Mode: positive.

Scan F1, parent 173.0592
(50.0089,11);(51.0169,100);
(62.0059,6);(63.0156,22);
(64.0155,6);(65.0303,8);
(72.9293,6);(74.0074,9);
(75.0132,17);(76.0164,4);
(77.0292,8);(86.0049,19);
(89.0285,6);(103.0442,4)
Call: Composition C11H9O2+; not identified further. A better scan would help confirm this. Much of the strong signal is not assigned to this ion. Observed at 1.7 min.

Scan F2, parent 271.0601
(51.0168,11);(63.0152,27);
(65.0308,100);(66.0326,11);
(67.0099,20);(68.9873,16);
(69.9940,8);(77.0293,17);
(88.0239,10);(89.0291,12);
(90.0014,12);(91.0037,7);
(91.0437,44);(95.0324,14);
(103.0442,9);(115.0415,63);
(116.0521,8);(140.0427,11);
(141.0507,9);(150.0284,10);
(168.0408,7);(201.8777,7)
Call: Composition C15H11O5+; not identified further. A better scan would help confirm this. Much of the strong signal is not assigned to this ion. Observed at 1.7 min.

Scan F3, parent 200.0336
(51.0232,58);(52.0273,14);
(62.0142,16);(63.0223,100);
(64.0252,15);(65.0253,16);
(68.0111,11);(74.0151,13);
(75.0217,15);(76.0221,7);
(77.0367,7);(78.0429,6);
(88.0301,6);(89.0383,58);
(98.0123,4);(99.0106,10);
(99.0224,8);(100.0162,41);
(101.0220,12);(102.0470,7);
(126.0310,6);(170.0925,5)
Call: Ion formula probably C11H6NO3+. Observed at 1.6 min.

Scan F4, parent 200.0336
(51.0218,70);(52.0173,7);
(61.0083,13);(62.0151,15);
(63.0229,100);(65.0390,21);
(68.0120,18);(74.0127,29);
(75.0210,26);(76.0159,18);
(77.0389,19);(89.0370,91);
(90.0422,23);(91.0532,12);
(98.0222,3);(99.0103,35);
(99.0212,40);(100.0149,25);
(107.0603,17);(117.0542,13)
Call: Likely formula C11H5NO3 ([M+H]+, ion C11H6NO3+). Observed at 1.6 min.

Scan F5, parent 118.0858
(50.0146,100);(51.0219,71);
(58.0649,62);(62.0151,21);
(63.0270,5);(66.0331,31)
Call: Ion formula probably C5H12NO2+. Estimated probability 0.67. Observed at 1.7 min.
Peak assignments: m/z 51.0219 C4H3+ loss of CH9NO2 | m/z 58.0649 C3H8N+ loss of C2H4O2 | m/z 66.0331 C4H4N+ loss of CH8O2

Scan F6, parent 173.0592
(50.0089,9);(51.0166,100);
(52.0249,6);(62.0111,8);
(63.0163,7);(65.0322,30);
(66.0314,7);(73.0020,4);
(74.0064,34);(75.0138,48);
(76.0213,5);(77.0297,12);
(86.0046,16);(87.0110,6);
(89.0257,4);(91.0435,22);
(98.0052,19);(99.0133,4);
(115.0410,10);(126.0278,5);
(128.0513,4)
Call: Composition C11H9O2+; not identified further. A better scan would help confirm this. Much of the strong signal is not assigned to this ion. Observed at 1.7 min.

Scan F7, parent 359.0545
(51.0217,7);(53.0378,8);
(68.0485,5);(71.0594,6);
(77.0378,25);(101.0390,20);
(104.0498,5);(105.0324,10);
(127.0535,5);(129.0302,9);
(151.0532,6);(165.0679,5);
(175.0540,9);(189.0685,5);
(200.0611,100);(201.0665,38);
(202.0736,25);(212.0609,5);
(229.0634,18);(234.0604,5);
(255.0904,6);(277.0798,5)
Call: Small ions: 104.0498 C7H6N+, 101.0390 C8H5+, 71.0594 C3H7N2+. Formula candidates: C13H15N2O8S+ (96% of fragment height). Observed at 1.7 min.

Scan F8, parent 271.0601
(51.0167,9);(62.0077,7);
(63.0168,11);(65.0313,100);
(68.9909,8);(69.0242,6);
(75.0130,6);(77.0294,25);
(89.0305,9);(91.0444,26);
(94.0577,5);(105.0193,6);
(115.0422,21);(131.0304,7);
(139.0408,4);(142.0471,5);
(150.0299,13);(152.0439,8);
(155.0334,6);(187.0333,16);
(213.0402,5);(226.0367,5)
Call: Composition C15H11O5+; not identified further. A better scan would help confirm this. Much of the strong signal is not assigned to this ion. Observed at 1.7 min.

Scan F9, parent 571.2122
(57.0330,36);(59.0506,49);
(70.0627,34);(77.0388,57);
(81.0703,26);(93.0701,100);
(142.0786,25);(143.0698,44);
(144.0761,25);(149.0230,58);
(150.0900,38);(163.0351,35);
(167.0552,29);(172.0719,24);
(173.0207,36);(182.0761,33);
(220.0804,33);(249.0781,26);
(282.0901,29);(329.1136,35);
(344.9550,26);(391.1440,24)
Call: Small ions: 93.0701 C7H9+, 81.0703 C6H9+, 77.0388 C6H5+, 57.0330 C3H5O+. Observed at 1.6 min.

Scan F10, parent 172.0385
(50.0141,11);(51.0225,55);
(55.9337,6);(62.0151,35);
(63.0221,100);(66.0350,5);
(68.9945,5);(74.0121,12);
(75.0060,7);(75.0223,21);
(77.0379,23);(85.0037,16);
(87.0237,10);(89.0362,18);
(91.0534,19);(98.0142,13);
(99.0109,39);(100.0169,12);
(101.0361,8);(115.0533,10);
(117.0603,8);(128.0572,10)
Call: Ion formula probably C10H6NO2+. Estimated probability 0.77. Observed at 1.6 min.
Peak assignments: m/z 51.0225 C4H3+ | m/z 63.0221 C5H3+

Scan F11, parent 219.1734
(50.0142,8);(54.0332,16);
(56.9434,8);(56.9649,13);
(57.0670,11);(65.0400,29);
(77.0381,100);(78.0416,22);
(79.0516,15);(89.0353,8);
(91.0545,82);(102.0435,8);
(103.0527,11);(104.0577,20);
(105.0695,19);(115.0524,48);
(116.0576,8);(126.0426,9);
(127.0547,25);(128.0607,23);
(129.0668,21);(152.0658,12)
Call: Likely formula C15H22O ([M+H]+, ion C15H23O+). A better scan would help confirm this. Estimated probability 0.75. Observed at 1.7 min.
Peak assignments: m/z 77.0381 C6H5+ | m/z 91.0545 C7H7+ | m/z 103.0527 C8H7+ | m/z 105.0695 C8H9+ | m/z 115.0524 C9H7+

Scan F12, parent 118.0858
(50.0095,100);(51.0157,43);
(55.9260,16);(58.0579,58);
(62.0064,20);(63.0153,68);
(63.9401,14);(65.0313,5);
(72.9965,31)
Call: Composition C5H12NO2+; not identified further. A better scan would help confirm this. Much of the strong signal is not assigned to this ion. Observed at 1.6 min.

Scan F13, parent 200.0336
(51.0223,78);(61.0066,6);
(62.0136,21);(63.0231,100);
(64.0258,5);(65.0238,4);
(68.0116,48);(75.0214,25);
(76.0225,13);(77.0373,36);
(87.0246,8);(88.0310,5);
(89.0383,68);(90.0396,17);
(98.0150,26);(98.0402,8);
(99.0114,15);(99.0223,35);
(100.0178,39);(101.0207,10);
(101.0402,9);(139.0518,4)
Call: Likely formula C11H5NO3 ([M+H]+, ion C11H6NO3+). Estimated probability 0.75. Observed at 1.6 min.
Chance of each structure for C11H5NO3 [M+H]+: benzo[f][1,2]benzoxazole-4,9-dione, O=C1c2ccccc2C(=O)c2oncc21, p=0.33 | benzo[f][1,3]benzoxazole-4,9-dione, O=C1c2ccccc2C(=O)c2ocnc21, p=0.11 | furo[3,2-g]quinoline-4,9-dione, O=C1c2cccnc2C(=O)c2occc21, p=0.06 | other, p=0.50
Peak assignments: m/z 63.0231 C5H3+ | m/z 68.0116 C3H2NO+

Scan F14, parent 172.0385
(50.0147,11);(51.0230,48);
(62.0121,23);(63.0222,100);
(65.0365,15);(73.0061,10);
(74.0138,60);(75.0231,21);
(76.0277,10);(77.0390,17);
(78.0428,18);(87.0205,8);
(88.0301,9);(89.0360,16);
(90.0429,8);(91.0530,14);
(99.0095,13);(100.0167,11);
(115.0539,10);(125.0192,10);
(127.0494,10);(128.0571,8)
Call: Ion formula probably C10H6NO2+. Estimated probability 0.77. Observed at 1.6 min.
Peak assignments: m/z 51.0230 C4H3+ | m/z 63.0222 C5H3+

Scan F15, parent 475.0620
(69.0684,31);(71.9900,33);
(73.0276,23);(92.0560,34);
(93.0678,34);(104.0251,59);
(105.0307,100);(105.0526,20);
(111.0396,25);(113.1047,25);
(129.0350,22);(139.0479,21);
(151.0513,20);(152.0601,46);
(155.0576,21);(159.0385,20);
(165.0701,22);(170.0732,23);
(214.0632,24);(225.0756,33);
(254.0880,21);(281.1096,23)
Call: Small ions: 73.0276 C3H5O2+, 69.0684 C5H9+. Observed at 1.7 min.

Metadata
Sample origin: Antarctic bacteria
Acquired on: Agilent QTOF
Sample metadata: medium: IMA; treatment: lipopolysaccharide (LPS)
Study: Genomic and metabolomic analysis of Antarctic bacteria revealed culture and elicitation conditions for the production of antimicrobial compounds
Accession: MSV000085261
